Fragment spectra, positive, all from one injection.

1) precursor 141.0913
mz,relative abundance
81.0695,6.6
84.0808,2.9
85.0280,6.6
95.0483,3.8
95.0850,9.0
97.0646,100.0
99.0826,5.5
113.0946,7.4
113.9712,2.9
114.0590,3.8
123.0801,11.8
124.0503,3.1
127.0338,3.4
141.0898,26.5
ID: Ion formula C8H13O2+; adduct and structure open. A better scan would help confirm this. tR 158 s.
Annotated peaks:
81.0695 = C6H9+ loss of C2H4O2
85.0280 = C4H5O2+ loss of C4H8
95.0850 = C7H11+ loss of CH2O2
97.0646 = C6H9O+ loss of C2H4O
123.0801 = C8H11O+ loss of H2O
141.0898 = C8H13O2+ (precursor)
Structure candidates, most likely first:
3-(oxan-2-yl)propanoic acid, O=C(O)CCC1CCCCO1 as [M+H-H2O]+ 0.20
Dimedone, CC1(C)CC(=O)CC(=O)C1 as [M+H]+ 0.09
5-(1-hydroxy-2-methylpropyl)oxolan-2-one, CC(C)C(O)C1CCC(=O)O1 as [M+H-H2O]+ 0.06
other 0.65

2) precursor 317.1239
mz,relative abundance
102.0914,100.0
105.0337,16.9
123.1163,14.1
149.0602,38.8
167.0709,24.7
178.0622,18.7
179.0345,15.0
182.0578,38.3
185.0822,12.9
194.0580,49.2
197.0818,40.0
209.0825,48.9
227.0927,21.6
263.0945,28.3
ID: C14H21O8+; most likely C14H20O8 as [M+H]+. No structure assigned. tR 161 s.
Annotated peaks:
105.0337 = C7H5O+
123.1163 = C9H15+
149.0602 = C9H9O2+
167.0709 = C9H11O3+
178.0622 = C10H10O3+•
182.0578 = C9H10O4+•
194.0580 = C10H10O4+•
197.0818 = C10H13O4+
227.0927 = C11H15O5+ loss of C3H6O3

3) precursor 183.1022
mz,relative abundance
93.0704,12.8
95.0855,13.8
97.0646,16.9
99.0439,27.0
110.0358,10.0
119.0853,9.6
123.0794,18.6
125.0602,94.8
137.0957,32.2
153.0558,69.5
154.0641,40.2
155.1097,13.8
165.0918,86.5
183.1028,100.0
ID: C10H15O3+; most likely C10H14O3 as [M+H]+. No structure assigned. tR 161 s.
Annotated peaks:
93.0704 = C7H9+ loss of C3H6O3
95.0855 = C7H11+ loss of C3H4O3
97.0646 = C6H9O+ loss of C4H6O2
99.0439 = C5H7O2+ loss of C5H8O
110.0358 = C6H6O2+•
119.0853 = C9H11+ loss of CH2O2 + H2O
125.0602 = C7H9O2+ loss of C3H6O
137.0957 = C9H13O+ loss of CH2O2
153.0558 = C8H9O3+ loss of C2H6
165.0918 = C10H13O2+ loss of H2O
183.1028 = C10H15O3+ (precursor)

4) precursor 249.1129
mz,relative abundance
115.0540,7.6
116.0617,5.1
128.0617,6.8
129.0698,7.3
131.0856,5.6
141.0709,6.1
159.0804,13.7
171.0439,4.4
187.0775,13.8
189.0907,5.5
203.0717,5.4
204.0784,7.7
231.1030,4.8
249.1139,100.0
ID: Ion formula C14H17O4+; adduct and structure open. tR 168 s.
Annotated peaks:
115.0540 = C9H7+
116.0617 = C9H8+•
128.0617 = C10H8+•
129.0698 = C10H9+
131.0856 = C10H11+
141.0709 = C11H9+
159.0804 = C11H11O+ loss of C3H6O3
171.0439 = C11H7O2+ loss of C3H10O2
189.0907 = C12H13O2+ loss of C2H4O2
204.0784 = C12H12O3+•
231.1030 = C14H15O3+ loss of H2O
249.1139 = C14H17O4+ (precursor)

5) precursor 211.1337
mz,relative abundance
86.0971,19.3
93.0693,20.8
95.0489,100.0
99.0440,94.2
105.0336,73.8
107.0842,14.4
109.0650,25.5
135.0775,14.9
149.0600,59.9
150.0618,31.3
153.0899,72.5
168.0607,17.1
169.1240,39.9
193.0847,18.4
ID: Neutral losses: C2H2O to 169.1240. Low-mass fragments fit 109.0650 C7H9O+, 93.0693 C7H9+, 86.0971 C5H12N+. tR 167 s.

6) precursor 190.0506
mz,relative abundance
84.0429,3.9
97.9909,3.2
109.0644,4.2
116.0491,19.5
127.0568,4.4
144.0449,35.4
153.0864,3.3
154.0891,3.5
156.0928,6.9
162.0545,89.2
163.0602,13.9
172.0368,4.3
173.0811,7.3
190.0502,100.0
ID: C10H8NO3+; most likely C10H7NO3 as [M+H]+. No structure assigned. A better scan would help confirm this. tR 159 s.
Annotated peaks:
116.0491 = C8H6N+ loss of C2H2O3
144.0449 = C9H6NO+ loss of CH2O2
162.0545 = C9H8NO2+ loss of CO
190.0502 = C10H8NO3+ (precursor)

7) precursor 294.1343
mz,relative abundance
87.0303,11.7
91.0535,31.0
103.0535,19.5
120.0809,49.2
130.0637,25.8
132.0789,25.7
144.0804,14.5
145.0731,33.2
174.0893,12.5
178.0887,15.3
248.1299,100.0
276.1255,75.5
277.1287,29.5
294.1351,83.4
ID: Neutral losses: C8H13NO5 to 91.0535. Low-mass fragments fit 144.0804 C10H10N+, 120.0809 C8H10N+. tR 154 s.

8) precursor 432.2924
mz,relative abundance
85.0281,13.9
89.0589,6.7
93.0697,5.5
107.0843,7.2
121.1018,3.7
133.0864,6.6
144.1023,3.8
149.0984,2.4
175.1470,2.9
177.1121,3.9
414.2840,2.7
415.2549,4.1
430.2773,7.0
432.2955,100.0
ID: Low-mass fragments fit 144.1023 C7H14NO2+, 133.0864 C6H13O3+, 121.1018 C9H13+, 93.0697 C7H9+, 85.0281 C4H5O2+. tR 167 s.

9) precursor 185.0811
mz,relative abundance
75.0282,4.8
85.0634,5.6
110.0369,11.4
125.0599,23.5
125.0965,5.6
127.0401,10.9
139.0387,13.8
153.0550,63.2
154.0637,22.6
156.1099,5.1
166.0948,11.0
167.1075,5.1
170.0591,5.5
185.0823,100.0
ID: C9H13O4+; most likely C9H12O4 as [M+H]+. No structure assigned. A better scan would help confirm this. tR 161 s.
Annotated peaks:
110.0369 = C6H6O2+•
125.0599 = C7H9O2+ loss of C2H4O2
127.0401 = C6H7O3+ loss of C3H6O
139.0387 = C7H7O3+ loss of C2H6O
153.0550 = C8H9O3+ loss of CH4O
185.0823 = C9H13O4+ (precursor)
Structure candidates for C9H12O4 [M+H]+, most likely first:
3,4,5-Trimethoxyphenol, COc1cc(O)cc(OC)c1OC 0.32
2,4,5-trimethoxyphenol, COc1cc(OC)c(OC)cc1O 0.13
2,3,5-trimethoxyphenol, COc1cc(O)c(OC)c(OC)c1 0.04
other 0.51

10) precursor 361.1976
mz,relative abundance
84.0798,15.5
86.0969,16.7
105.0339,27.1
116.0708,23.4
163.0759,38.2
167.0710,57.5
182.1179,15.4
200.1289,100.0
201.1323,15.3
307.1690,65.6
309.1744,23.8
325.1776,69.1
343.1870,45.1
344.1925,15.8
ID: C16H29N2O7+; most likely C16H28N2O7 as [M+H]+. No structure assigned. tR 153 s.
Annotated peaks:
86.0969 = C5H12N+
105.0339 = C7H5O+
116.0708 = C5H10NO2+
163.0759 = C10H11O2+
167.0710 = C9H11O3+
182.1179 = C10H16NO2+
200.1289 = C10H18NO3+
325.1776 = C16H25N2O5+ loss of 2 H2O
343.1870 = C16H27N2O6+ loss of H2O

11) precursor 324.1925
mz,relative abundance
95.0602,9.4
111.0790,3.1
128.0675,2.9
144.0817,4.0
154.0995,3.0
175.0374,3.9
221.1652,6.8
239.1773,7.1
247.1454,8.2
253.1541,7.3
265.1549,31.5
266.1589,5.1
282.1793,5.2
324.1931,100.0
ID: Ion formula probably C16H26N3O4+. A better scan would help confirm this. tR 170 s.
Annotated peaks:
95.0602 = C5H7N2+
144.0817 = C10H10N+
175.0374 = C8H5N3O2+•
221.1652 = C13H21N2O+
247.1454 = C14H19N2O2+ loss of C2H7NO2
253.1541 = C13H21N2O3+ loss of C3H5NO
265.1549 = C14H21N2O3+ loss of C2H5NO
324.1931 = C16H26N3O4+ (precursor)

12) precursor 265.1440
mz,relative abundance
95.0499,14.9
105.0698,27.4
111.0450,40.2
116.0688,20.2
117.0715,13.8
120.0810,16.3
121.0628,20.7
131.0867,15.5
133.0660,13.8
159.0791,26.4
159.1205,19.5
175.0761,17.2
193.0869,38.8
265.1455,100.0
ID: Low-mass fragments fit 120.0810 C8H10N+, 105.0698 C8H9+, 95.0499 C6H7O+. tR 165 s.

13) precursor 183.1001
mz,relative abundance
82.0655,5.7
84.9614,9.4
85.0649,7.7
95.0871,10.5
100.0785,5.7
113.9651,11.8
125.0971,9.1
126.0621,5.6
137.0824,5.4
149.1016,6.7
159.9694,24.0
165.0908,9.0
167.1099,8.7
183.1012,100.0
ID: Low-mass fragments fit 137.0824 C6H9N4+, 85.0649 C5H9O+. tR 156 s.

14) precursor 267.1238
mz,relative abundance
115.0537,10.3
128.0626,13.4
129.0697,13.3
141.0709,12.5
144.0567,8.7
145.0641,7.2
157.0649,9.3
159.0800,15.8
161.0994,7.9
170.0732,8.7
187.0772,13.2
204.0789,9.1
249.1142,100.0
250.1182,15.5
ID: C14H19O5+; most likely C14H18O5 as [M+H]+. No structure assigned. tR 169 s.

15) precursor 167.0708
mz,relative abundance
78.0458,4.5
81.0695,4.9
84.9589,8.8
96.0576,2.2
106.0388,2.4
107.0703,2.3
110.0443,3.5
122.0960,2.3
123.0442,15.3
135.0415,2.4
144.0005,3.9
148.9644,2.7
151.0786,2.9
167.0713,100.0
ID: C9H11O3+; most likely C9H10O3 as [M+H]+. No structure assigned. tR 154 s.

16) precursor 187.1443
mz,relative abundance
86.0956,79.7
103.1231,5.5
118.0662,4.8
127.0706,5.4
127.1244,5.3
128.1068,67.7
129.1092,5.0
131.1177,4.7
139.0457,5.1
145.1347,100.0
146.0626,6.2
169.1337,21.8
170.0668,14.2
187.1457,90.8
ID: [M+H]+ of C9H18N2O2; a weak lead is N-(5-acetamidopentyl)acetamide, CC(=O)NCCCCCNC(C)=O or something close to it. A better scan would help confirm this. tR 153 s.
Annotated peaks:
86.0956 = C5H12N+
103.1231 = C5H15N2+ loss of C4H4O2
128.1068 = C7H14NO+ loss of C2H5NO
131.1177 = C6H15N2O+ loss of C3H4O
145.1347 = C7H17N2O+ loss of C2H2O
169.1337 = C9H17N2O+ loss of H2O
187.1457 = C9H19N2O2+ (precursor)
Structure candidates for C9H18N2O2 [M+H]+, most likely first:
N-(5-acetamidopentyl)acetamide, CC(=O)NCCCCCNC(C)=O 0.46
other 0.54

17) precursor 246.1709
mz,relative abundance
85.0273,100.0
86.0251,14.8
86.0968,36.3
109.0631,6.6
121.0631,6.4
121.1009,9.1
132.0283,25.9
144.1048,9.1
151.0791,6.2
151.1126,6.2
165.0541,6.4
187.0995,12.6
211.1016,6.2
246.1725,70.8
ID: Low-mass fragments fit 86.0968 C5H12N+. tR 161 s.

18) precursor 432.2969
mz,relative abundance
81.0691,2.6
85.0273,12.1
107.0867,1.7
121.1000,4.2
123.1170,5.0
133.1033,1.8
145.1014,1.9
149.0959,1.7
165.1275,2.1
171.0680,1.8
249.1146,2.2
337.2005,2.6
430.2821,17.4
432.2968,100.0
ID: Low-mass fragments fit 165.1275 C11H17O+, 145.1014 C11H13+, 123.1170 C9H15+. tR 169 s.

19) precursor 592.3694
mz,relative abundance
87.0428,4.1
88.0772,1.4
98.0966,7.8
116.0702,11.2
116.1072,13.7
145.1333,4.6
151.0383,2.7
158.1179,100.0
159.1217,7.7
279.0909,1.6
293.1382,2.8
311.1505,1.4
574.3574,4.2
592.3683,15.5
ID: Low-mass fragments fit 158.1179 C8H16NO2+, 116.1072 C6H14NO+, 116.0702 C5H10NO2+, 98.0966 C6H12N+. tR 170 s.

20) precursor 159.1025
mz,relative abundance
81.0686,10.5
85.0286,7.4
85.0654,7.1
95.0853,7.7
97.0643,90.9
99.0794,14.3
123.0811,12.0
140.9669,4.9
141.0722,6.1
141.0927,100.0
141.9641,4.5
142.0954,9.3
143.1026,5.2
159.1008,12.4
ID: Ion formula C8H15O3+; adduct and structure open. A better scan would help confirm this. tR 158 s.

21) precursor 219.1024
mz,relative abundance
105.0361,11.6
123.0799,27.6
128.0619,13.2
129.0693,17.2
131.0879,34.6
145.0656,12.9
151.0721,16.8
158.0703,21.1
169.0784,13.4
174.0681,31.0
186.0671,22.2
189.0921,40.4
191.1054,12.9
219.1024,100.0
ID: Ion formula C13H15O3+; adduct and structure open. tR 169 s.

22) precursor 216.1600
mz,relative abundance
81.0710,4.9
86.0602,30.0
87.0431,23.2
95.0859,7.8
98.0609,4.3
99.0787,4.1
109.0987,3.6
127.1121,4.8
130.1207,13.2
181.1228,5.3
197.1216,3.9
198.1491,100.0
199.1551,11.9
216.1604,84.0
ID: C11H22NO3+; most likely C11H21NO3 as [M+H]+. No structure assigned. A better scan would help confirm this. tR 165 s.
Annotated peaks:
86.0602 = C4H8NO+
95.0859 = C7H11+
98.0609 = C5H8NO+
127.1121 = C8H15O+ loss of C3H7NO2
181.1228 = C11H17O2+ loss of H2O + NH3
198.1491 = C11H20NO2+ loss of H2O
216.1604 = C11H22NO3+ (precursor)

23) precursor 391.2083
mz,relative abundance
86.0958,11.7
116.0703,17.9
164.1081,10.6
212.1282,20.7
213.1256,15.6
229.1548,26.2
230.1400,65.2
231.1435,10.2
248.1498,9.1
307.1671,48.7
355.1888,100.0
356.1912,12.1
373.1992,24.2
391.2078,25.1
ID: C17H31N2O8+; most likely C17H30N2O8 as [M+H]+. No structure assigned. Class: Carboxylic acids and derivatives. tR 155 s.
Annotated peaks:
86.0958 = C5H12N+
116.0703 = C5H10NO2+
164.1081 = C10H14NO+
212.1282 = C11H18NO3+
229.1548 = C11H21N2O3+
230.1400 = C11H20NO4+
248.1498 = C11H22NO5+
307.1671 = C16H23N2O4+ loss of CH8O4
373.1992 = C17H29N2O7+ loss of H2O
391.2078 = C17H31N2O8+ (precursor)
Structure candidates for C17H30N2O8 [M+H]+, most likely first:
CC(C)CC(NCC(=O)C(O)C(O)C(O)CO)C(=O)N1CCCC1C(=O)O (in silico) 0.17
CCC(C)C(NCC(=O)C(O)C(O)C(O)CO)C(=O)N1CCCC1C(=O)O (in silico) 0.03
other 0.80

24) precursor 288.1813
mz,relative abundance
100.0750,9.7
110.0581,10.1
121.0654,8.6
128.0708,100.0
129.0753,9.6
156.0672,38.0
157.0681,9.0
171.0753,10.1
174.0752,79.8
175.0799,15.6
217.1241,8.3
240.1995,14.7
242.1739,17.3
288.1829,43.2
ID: Ion formula C14H26NO5+; adduct and structure open. A better scan would help confirm this. tR 171 s.

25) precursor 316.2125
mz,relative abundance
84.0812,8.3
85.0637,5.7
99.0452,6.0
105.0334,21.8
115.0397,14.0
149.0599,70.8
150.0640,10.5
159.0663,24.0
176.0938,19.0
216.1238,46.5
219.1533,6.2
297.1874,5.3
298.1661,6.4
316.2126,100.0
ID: Ion formula probably C16H30NO5+. A better scan would help confirm this. tR 159 s.
Annotated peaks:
84.0812 = C5H10N+
99.0452 = C5H7O2+
105.0334 = C7H5O+
115.0397 = C5H7O3+
149.0599 = C9H9O2+
159.0663 = C7H11O4+
216.1238 = C10H18NO4+
316.2126 = C16H30NO5+ (precursor)
Structure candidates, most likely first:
COC(=O)CCC(=O)OCCN1C(C)(C)CC(O)CC1(C)C as [M+H]+ 0.32
CCCCCC(=O)CCC1C(O)CC(=O)C1CCC(=O)O as [M+NH4]+ 0.04
C=C(CC(=O)OC)OOCCN1C(C)(C)CC(O)CC1(C)C as [M+H]+ 0.03
COC(=O)CCC(=O)OCCN1C(C)(C)CCC(O)C1(C)C as [M+H]+ 0.03
other 0.58

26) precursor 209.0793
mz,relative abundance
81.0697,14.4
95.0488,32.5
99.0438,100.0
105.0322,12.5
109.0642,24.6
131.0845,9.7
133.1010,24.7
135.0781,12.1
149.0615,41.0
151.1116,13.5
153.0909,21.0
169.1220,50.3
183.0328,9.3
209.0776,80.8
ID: Ion formula probably C9H14NaO4+. A better scan would help confirm this. tR 166 s.
Annotated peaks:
81.0697 = C6H9+
95.0488 = C6H7O+
99.0438 = C5H7O2+
105.0322 = C5H6NaO+
109.0642 = C7H9O+
135.0781 = C7H12NaO+ loss of C2H2O3
209.0776 = C9H14NaO4+ (precursor)

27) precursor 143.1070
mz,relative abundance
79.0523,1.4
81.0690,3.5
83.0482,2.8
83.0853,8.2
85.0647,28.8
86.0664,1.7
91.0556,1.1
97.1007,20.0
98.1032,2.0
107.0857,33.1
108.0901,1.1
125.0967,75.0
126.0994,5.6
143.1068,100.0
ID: C8H15O2+; most likely C8H14O2 as [M+H]+. No structure assigned. tR 154 s.
Annotated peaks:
83.0853 = C6H11+ loss of C2H4O2
85.0647 = C5H9O+ loss of C3H6O
97.1007 = C7H13+ loss of CH2O2
107.0857 = C8H11+ loss of 2 H2O
125.0967 = C8H13O+ loss of H2O
143.1068 = C8H15O2+ (precursor)

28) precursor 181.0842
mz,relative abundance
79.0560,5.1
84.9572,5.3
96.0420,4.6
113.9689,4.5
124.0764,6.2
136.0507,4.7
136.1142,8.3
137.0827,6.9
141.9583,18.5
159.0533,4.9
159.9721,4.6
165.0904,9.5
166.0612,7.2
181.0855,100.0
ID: Low-mass fragments fit 124.0764 C7H10NO+. tR 157 s.

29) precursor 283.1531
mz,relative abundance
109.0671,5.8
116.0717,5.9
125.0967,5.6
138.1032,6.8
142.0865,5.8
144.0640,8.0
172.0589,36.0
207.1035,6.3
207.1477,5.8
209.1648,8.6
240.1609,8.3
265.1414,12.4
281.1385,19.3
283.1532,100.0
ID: Neutral losses: H2O to 265.1414. Low-mass fragments fit 125.0967 C8H13O+. tR 168 s.

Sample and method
Organism: Homo sapiens
Instrument: maXis
Study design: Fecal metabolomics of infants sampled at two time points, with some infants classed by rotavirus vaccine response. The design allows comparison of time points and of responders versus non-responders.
Run details: extract: ethanol extraction; material: stool; clinical group: rotavirus vaccine responder; recent antibiotic use: Never
Project: CMI - UVA Fecal Metabolomics 10.11.2018
Tags: CMI, GNPS, Fecal, Metabolomics
